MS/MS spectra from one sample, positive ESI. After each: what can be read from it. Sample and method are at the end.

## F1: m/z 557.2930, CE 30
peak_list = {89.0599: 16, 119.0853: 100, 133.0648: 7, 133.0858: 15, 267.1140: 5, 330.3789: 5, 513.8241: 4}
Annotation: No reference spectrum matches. Formula: undetermined. Small ions: 133.0858 C6H13O3+, 119.0853 C9H11+, 89.0599 C4H9O2+. RT = 189 s

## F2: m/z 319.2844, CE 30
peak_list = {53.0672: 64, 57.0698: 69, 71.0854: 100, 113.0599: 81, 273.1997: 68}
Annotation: Ion formula probably C18H39O4+. (p = 0.90) The spectrum may be mixed. RT = 189 s.
Possible structures for C18H38O4 [M+H]+ (probability): Triethylene Glycol Monododecyl Ether, CCCCCCCCCCCCOCCOCCOCCO: 18%; none of these: 82%
Peak assignments: 57.0698 = C4H9+; 71.0854 = C5H11+; 113.0599 = C6H9O2+

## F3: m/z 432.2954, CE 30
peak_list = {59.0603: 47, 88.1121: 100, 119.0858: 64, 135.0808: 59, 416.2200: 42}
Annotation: Ion formula probably C22H42NO7+. This scan alone may not settle the call. (p = 0.71) The spectrum may be mixed. RT = 189 s.
Peak assignments: 88.1121 = C5H14N+; 119.0858 = C9H11+; 135.0808 = C9H11O+

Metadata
Acquired on: Thermo Orbitrap ID-X Tribrid
Study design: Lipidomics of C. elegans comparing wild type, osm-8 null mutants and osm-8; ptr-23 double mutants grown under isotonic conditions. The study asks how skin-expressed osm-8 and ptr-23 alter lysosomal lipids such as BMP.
Method: positive mode lipidomics, C18
Run type: pooled QC
Sample: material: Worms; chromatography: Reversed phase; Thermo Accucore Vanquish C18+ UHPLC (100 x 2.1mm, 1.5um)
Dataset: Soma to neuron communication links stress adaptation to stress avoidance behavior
